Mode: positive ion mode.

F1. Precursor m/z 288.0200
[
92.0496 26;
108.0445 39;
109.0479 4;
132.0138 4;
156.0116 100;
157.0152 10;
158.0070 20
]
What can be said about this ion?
Tentatively Cc1onc(NS(=O)(=O)c2ccc(N)cc2)c1Cl (C10H10ClN3O3S, [M+H]+). Retention 129 s.
Possible structures for C10H10ClN3O3S [M+H]+ (probability): Cc1onc(NS(=O)(=O)c2ccc(N)cc2)c1Cl, p=67% | other, p=33%

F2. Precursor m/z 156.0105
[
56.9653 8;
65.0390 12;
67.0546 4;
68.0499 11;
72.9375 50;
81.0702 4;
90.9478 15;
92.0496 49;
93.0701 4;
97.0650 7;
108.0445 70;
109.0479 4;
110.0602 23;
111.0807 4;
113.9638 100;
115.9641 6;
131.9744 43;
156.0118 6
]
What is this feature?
Likely formula C6H5NO2S ([M+H]+, ion C6H6NO2S+). Retention 129 s.

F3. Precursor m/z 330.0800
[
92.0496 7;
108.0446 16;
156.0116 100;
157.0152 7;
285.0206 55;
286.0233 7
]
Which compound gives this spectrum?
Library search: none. No formula scored well. Low-mass fragments fit 108.0446 C6H6NO+, 92.0496 C6H6N+. Retention 130 s.

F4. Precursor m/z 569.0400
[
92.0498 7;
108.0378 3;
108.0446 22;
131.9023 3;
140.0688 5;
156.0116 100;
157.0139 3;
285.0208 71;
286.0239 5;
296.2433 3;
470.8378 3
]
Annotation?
The ion at 285.0208 would be the monomer if this is a proton-bound dimer. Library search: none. No formula scored well. Low-mass fragments fit 108.0446 C6H6NO+, 92.0498 C6H6N+. Retention 131 s.

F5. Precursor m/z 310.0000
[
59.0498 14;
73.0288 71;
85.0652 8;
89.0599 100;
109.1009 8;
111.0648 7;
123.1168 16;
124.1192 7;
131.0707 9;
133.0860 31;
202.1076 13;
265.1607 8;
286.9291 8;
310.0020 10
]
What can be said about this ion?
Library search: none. No formula scored well. Low-mass fragments fit 109.1009 C8H13+, 89.0599 C4H9O2+, 85.0652 C5H9O+, 73.0288 C3H5O2+, 59.0498 C3H7O+. Retention 131 s.

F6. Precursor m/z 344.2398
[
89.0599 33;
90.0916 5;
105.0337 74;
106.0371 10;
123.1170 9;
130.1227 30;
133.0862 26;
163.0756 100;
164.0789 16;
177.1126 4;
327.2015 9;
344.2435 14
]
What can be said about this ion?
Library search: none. No formula scored well. Low-mass fragments fit 133.0862 C6H13O3+, 130.1227 C7H16NO+, 123.1170 C9H15+, 90.0916 C4H12NO+, 89.0599 C4H9O2+. Retention 131 s.

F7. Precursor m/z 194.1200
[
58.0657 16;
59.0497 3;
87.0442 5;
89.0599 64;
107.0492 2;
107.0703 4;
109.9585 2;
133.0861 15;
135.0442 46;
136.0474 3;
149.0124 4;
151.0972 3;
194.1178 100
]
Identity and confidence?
Likely formula C11H15NO2 ([M+H]+, ion C11H16NO2+). Retention 132 s.

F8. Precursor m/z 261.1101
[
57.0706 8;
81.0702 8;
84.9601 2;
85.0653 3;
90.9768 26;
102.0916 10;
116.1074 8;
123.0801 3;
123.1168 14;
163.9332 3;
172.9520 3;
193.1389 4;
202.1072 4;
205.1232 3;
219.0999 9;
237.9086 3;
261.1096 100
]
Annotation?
Best ion formula, uncertain: C13H18NaO4+. This ion alone may not settle the call. Retention 132 s.

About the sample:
Mass spectrometer: Q Exactive
Run type: blank
Method: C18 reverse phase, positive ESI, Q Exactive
